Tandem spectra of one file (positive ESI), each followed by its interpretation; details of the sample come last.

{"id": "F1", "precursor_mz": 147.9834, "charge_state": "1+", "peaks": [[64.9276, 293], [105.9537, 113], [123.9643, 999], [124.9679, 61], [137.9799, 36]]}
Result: Reads as inorganic or metal-containing ion. (p = 0.80). RT 7.8 min.

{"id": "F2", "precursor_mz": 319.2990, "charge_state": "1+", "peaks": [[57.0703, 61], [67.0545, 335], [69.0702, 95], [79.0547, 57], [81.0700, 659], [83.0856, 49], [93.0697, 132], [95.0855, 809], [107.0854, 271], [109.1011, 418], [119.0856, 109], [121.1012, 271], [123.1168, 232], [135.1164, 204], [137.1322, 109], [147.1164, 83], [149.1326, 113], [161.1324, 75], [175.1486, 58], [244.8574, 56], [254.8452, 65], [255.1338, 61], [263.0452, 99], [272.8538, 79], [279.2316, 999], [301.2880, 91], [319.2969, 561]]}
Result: Small ions: 161.1324 C12H17+, 149.1326 C11H17+, 147.1164 C11H15+, 137.1322 C10H17+, 135.1164 C10H15+, 123.1168 C9H15+, 121.1012 C9H13+, 119.0856 C9H11+, 109.1011 C8H13+, 107.0854 C8H11+, 95.0855 C7H11+, 93.0697 C7H9+, 81.0700 C6H9+, 79.0547 C6H7+, 69.0702 C5H9+, 67.0545 C5H7+, 57.0703 C4H9+. RT 7.7 min.

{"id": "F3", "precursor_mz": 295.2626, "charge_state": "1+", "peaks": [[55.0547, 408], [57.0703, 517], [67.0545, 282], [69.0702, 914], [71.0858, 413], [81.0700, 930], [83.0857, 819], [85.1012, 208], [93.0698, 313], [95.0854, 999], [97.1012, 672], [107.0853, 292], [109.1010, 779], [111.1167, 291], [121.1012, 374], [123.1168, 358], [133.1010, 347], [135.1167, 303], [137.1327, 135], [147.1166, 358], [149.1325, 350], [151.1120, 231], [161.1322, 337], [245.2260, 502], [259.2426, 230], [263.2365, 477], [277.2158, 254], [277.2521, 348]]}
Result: A weak lead: FA 18:1;O methyl ester, C19H36O3, [M+H-H2O]+. (p = 0.65). RT 7.7 min.
Peak formulas, by exact mass: m/z 277.2521 C19H33O+ (loss of H2O); m/z 263.2365 C18H31O+ (loss of CH4O); m/z 259.2426 C19H31+ (loss of 2 H2O); m/z 245.2260 C18H29+ (loss of CH6O2); m/z 161.1322 C12H17+ (loss of C7H18O2); m/z 151.1120 C10H15O+ (loss of C9H20O); m/z 149.1325 C11H17+ (loss of C8H18O2); m/z 147.1166 C11H15+ (loss of C8H20O2); m/z 137.1327 C10H17+ (loss of C9H18O2); m/z 135.1167 C10H15+ (loss of C9H20O2); m/z 133.1010 C10H13+ (loss of C9H22O2); m/z 123.1168 C9H15+ (loss of C10H20O2); m/z 121.1012 C9H13+ (loss of C10H22O2); m/z 111.1167 C8H15+ (loss of C11H20O2); m/z 109.1010 C8H13+ (loss of C11H22O2); m/z 107.0853 C8H11+ (loss of C11H24O2); m/z 97.1012 C7H13+ (loss of C12H22O2); m/z 95.0854 C7H11+; m/z 93.0698 C7H9+; m/z 85.1012 C6H13+; m/z 83.0857 C6H11+; m/z 81.0700 C6H9+; m/z 71.0858 C5H11+; m/z 69.0702 C5H9+; m/z 67.0545 C5H7+; m/z 57.0703 C4H9+; m/z 55.0547 C4H7+

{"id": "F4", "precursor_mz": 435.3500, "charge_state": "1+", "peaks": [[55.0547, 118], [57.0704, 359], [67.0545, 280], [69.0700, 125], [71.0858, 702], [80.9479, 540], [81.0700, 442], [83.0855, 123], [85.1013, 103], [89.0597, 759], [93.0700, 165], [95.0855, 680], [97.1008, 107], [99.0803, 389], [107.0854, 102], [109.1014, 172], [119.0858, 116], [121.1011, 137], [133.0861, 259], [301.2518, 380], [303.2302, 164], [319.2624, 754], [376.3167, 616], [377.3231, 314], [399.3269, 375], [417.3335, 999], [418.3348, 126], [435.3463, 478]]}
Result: Small ions: 133.0861 C6H13O3+, 121.1011 C9H13+, 119.0858 C9H11+, 109.1014 C8H13+, 107.0854 C8H11+, 99.0803 C6H11O+, 97.1008 C7H13+, 95.0855 C7H11+, 93.0700 C7H9+, 89.0597 C4H9O2+, 85.1013 C6H13+, 83.0855 C6H11+, 81.0700 C6H9+, 71.0858 C5H11+, 69.0700 C5H9+, 67.0545 C5H7+, 57.0704 C4H9+, 55.0547 C4H7+. Often a marker: 133.0861 (polyethylene glycol unit), 89.0597 (polyethylene glycol unit); isomers are possible. RT 7.9 min.

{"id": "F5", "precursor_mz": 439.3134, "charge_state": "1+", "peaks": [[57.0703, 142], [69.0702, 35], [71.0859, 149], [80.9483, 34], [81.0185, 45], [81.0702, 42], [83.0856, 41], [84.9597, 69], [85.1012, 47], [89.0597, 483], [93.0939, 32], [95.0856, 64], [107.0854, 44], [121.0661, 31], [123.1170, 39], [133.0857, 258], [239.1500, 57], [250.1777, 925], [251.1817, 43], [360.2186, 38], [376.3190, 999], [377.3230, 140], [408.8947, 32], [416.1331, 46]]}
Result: Small ions: 133.0857 C6H13O3+, 95.0856 C7H11+, 89.0597 C4H9O2+, 71.0859 C5H11+, 57.0703 C4H9+. Often a marker: 133.0857 (polyethylene glycol unit), 89.0597 (polyethylene glycol unit); isomers are possible. RT 7.5 min.

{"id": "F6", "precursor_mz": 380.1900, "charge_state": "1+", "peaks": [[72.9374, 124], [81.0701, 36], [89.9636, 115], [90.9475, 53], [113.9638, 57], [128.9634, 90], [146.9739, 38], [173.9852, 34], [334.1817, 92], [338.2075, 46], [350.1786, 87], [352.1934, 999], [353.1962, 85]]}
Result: Formula candidates: C20H30NO4S+ (score 0.19, explains 55%). RT 7.3 min.

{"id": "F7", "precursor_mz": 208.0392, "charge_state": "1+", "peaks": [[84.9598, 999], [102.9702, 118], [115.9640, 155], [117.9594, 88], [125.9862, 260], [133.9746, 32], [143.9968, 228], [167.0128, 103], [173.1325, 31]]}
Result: Reads as calcium adduct ion (CaC7H10N3O2+). (p = 0.80). RT 8.3 min.

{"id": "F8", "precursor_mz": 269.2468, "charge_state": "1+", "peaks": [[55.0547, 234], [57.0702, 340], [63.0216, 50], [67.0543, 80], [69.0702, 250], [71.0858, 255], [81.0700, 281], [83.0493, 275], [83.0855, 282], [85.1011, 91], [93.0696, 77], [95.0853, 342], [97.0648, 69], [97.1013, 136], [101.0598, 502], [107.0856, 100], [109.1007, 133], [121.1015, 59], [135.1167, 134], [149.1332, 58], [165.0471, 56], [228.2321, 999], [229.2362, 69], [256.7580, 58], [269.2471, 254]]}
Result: Ion formula C17H33O2+; adduct and structure open. (p = 1.00). RT 8.1 min.
Peak formulas, by exact mass: m/z 269.2471 C17H33O2+ (precursor); m/z 135.1167 C10H15+ (loss of C7H18O2); m/z 121.1015 C9H13+ (loss of C8H20O2); m/z 109.1007 C8H13+ (loss of C9H20O2); m/z 107.0856 C8H11+ (loss of C9H22O2); m/z 101.0598 C5H9O2+ (loss of C12H24); m/z 97.1013 C7H13+ (loss of C10H20O2); m/z 97.0648 C6H9O+ (loss of C11H24O); m/z 95.0853 C7H11+ (loss of C10H22O2); m/z 93.0696 C7H9+ (loss of C10H24O2); m/z 85.1011 C6H13+ (loss of C11H20O2); m/z 83.0855 C6H11+ (loss of C11H22O2); m/z 83.0493 C5H7O+ (loss of C12H26O); m/z 81.0700 C6H9+ (loss of C11H24O2); m/z 71.0858 C5H11+ (loss of C12H22O2); m/z 69.0702 C5H9+; m/z 67.0543 C5H7+; m/z 57.0702 C4H9+; m/z 55.0547 C4H7+

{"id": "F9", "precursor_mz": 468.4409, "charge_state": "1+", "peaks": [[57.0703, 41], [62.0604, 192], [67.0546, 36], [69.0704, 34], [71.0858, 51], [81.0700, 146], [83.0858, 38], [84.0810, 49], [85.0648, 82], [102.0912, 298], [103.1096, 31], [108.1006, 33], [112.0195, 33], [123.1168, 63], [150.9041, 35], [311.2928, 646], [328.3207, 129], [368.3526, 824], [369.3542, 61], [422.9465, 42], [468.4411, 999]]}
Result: [M+H]+ of C29H57NO3; probably CCCCCCCCCCCCCCCCCC(=O)OCCN1C(C)(C)CC(O)CC1(C)C or a near isomer. (p = 0.71). RT 8.0 min.
Peak formulas, by exact mass: m/z 468.4411 C29H58NO3+ (precursor); m/z 368.3526 C23H46NO2+ (loss of C6H12O); m/z 328.3207 C20H42NO2+ (loss of C9H16O); m/z 123.1168 C9H15+; m/z 102.0912 C5H12NO+; m/z 85.0648 C5H9O+; m/z 84.0810 C5H10N+; m/z 83.0858 C6H11+; m/z 81.0700 C6H9+; m/z 71.0858 C5H11+; m/z 69.0704 C5H9+; m/z 67.0546 C5H7+; m/z 62.0604 C2H8NO+; m/z 57.0703 C4H9+
Possible structures for C29H57NO3 [M+H]+ (probability): 71% CCCCCCCCCCCCCCCCCC(=O)OCCN1C(C)(C)CC(O)CC1(C)C; 29% none of these

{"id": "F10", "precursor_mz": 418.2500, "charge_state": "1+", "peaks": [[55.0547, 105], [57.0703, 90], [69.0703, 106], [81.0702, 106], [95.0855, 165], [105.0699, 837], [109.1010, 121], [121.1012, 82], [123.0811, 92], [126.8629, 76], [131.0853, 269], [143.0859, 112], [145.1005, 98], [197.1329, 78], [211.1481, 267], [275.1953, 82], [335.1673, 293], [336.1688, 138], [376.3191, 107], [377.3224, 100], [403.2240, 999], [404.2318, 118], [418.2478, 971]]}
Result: Small ions: 145.1005 C11H13+, 143.0859 C11H11+, 131.0853 C10H11+, 123.0811 C8H11O+, 121.1012 C9H13+, 109.1010 C8H13+, 105.0699 C8H9+, 95.0855 C7H11+, 81.0702 C6H9+, 69.0703 C5H9+, 57.0703 C4H9+, 55.0547 C4H7+. RT 8.0 min.

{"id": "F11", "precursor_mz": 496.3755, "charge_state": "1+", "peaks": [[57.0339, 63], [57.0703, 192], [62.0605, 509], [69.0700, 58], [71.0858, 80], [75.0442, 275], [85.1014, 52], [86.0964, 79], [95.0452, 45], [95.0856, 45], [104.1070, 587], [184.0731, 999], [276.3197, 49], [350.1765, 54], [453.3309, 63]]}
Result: A weak lead: LPC O-17:0, C25H54NO6P, [M+H]+. (p = 0.57). RT 7.7 min.
Peak formulas, by exact mass: m/z 184.0731 C5H15NO4P+; m/z 104.1070 C5H14NO+; m/z 95.0856 C7H11+; m/z 86.0964 C5H12N+; m/z 85.1014 C6H13+; m/z 75.0442 C3H7O2+; m/z 71.0858 C5H11+; m/z 69.0700 C5H9+; m/z 62.0605 C2H8NO+; m/z 57.0703 C4H9+; m/z 57.0339 C3H5O+

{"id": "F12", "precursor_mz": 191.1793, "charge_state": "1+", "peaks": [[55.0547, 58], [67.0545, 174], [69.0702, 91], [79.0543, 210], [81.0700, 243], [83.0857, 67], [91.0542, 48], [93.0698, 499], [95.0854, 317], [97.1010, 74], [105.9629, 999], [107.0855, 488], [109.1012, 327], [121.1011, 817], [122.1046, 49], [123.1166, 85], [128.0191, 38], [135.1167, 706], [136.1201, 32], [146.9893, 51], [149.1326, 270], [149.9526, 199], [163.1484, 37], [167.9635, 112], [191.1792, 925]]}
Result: Ion formula C14H23+; adduct and structure open. (p = 1.00). RT 7.8 min.
Peak formulas, by exact mass: m/z 191.1792 C14H23+ (precursor); m/z 149.1326 C11H17+ (loss of C3H6); m/z 135.1167 C10H15+ (loss of C4H8); m/z 123.1166 C9H15+ (loss of C5H8); m/z 121.1011 C9H13+ (loss of C5H10); m/z 109.1012 C8H13+ (loss of C6H10); m/z 107.0855 C8H11+ (loss of C6H12); m/z 97.1010 C7H13+ (loss of C7H10); m/z 95.0854 C7H11+ (loss of C7H12); m/z 93.0698 C7H9+ (loss of C7H14); m/z 91.0542 C7H7+ (loss of C7H16); m/z 83.0857 C6H11+ (loss of C8H12); m/z 81.0700 C6H9+ (loss of C8H14); m/z 79.0543 C6H7+ (loss of C8H16); m/z 69.0702 C5H9+ (loss of C9H14); m/z 67.0545 C5H7+ (loss of C9H16); m/z 55.0547 C4H7+ (loss of C10H16)

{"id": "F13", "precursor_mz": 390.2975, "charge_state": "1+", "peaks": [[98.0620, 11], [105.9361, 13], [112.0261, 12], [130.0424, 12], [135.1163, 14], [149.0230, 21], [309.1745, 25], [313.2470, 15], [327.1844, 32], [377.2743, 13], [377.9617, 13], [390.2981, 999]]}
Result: Ion formula C22H41NNaO3+; adduct and structure open. This ion alone may not settle the call. RT 7.2 min.

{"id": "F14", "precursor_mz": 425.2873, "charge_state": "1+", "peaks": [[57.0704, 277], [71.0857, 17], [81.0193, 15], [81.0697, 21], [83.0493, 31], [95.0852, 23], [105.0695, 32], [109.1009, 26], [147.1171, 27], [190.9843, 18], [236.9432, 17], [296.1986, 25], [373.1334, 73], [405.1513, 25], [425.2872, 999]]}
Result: Likely Triethylene glycol bis(2-ethylhexanoate), CCCCC(CC)C(=O)OCCOCCOCCOC(=O)C(CC)CCCC (C22H42O6, [M+Na]+). This ion alone may not settle the call. (p = 0.79). RT 8.0 min.
Peak formulas, by exact mass: m/z 425.2872 C22H42NaO6+ (precursor); m/z 147.1171 C11H15+; m/z 109.1009 C8H13+; m/z 105.0695 C8H9+; m/z 95.0852 C7H11+; m/z 83.0493 C5H7O+; m/z 81.0697 C6H9+; m/z 71.0857 C5H11+; m/z 57.0704 C4H9+ (*CCCC)

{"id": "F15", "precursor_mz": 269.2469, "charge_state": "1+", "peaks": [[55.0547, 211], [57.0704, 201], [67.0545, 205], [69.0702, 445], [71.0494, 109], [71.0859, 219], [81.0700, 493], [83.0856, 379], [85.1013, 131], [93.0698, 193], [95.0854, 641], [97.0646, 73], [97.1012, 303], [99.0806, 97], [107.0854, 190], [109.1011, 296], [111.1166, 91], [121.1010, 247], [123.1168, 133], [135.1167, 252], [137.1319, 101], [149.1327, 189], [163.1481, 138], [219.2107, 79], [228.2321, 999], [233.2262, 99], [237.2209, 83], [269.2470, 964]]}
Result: Ion formula C17H33O2+; adduct and structure open. (p = 0.99). RT 7.2 min.
Peak formulas, by exact mass: m/z 269.2470 C17H33O2+ (precursor); m/z 237.2209 C16H29O+ (loss of CH4O); m/z 233.2262 C17H29+ (loss of 2 H2O); m/z 219.2107 C16H27+ (loss of CH6O2); m/z 137.1319 C10H17+ (loss of C7H16O2); m/z 135.1167 C10H15+ (loss of C7H18O2); m/z 123.1168 C9H15+ (loss of C8H18O2); m/z 121.1010 C9H13+ (loss of C8H20O2); m/z 111.1166 C8H15+ (loss of C9H18O2); m/z 109.1011 C8H13+ (loss of C9H20O2); m/z 107.0854 C8H11+ (loss of C9H22O2); m/z 99.0806 C6H11O+ (loss of C11H22O); m/z 97.1012 C7H13+ (loss of C10H20O2); m/z 97.0646 C6H9O+ (loss of C11H24O); m/z 95.0854 C7H11+ (loss of C10H22O2); m/z 93.0698 C7H9+ (loss of C10H24O2); m/z 85.1013 C6H13+ (loss of C11H20O2); m/z 83.0856 C6H11+ (loss of C11H22O2); m/z 81.0700 C6H9+ (loss of C11H24O2); m/z 71.0859 C5H11+ (loss of C12H22O2); m/z 71.0494 C4H7O+ (loss of C13H26O); m/z 69.0702 C5H9+; m/z 67.0545 C5H7+; m/z 57.0704 C4H9+; m/z 55.0547 C4H7+

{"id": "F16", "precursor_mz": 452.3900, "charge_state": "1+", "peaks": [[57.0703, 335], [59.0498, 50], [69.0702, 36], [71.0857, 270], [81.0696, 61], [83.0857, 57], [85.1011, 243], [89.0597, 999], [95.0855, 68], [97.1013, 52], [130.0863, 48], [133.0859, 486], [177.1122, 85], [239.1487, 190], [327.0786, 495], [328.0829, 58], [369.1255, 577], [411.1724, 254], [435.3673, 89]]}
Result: Small ions: 133.0859 C6H13O3+, 97.1013 C7H13+, 95.0855 C7H11+, 89.0597 C4H9O2+, 85.1011 C6H13+, 83.0857 C6H11+, 81.0696 C6H9+, 71.0857 C5H11+, 57.0703 C4H9+. Often a marker: 133.0859 (polyethylene glycol unit), 89.0597 (polyethylene glycol unit); isomers are possible. RT 8.0 min.

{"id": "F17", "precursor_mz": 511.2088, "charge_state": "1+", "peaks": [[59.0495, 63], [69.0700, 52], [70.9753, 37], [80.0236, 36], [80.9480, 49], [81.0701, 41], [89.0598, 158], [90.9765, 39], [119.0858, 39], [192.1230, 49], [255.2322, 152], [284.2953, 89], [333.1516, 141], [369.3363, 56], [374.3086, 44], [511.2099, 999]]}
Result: Small ions: 119.0858 C9H11+, 89.0598 C4H9O2+, 81.0701 C6H9+, 69.0700 C5H9+, 59.0495 C3H7O+. Often a marker: 89.0598 (polyethylene glycol unit); isomers are possible. RT 7.5 min.

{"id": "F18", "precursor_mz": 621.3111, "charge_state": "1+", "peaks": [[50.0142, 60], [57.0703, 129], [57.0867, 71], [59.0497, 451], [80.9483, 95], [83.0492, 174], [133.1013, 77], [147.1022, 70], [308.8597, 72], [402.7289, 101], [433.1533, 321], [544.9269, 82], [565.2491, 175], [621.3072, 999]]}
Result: Precursor loses C4H8 to 565.2491. Formula candidates: C29H49O14+ (score 0.74, explains 64%). Top candidate: [M+H]+ of C29H48O14. Assuming C29H49O14+: main product ions: 565.2491 C25H41O14+, 433.1533 C15H29O14+, 147.1022 C7H15O3+, 133.1013 C10H13+, 83.0492 C5H7O+, 59.0497 C3H7O+, 57.0703 C4H9+. RT 8.2 min.

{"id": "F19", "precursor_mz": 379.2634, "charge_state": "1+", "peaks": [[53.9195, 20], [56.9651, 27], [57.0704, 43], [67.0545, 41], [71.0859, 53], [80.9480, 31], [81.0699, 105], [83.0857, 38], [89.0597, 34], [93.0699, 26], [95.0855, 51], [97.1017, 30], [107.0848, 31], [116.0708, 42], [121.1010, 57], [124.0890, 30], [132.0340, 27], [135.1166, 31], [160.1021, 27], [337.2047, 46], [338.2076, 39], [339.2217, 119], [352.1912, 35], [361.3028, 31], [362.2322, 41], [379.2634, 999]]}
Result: Small ions: 135.1166 C10H15+, 121.1010 C9H13+, 116.0708 C5H10NO2+, 97.1017 C7H13+, 95.0855 C7H11+, 93.0699 C7H9+, 89.0597 C4H9O2+, 83.0857 C6H11+, 81.0699 C6H9+, 71.0859 C5H11+, 67.0545 C5H7+, 57.0704 C4H9+. Often a marker: 89.0597 (polyethylene glycol unit); isomers are possible. RT 7.6 min.

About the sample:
Source: Mus musculus
Acquired on: Q Exactive
Study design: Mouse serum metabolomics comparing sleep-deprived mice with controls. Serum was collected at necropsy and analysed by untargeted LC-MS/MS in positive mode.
Treatment: sleep deprivation
Strain: C57BL/6N
Extract: methanol-water (4:1)
Material: serum
Method: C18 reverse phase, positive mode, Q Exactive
Project: ONR Primary - plasma
Repository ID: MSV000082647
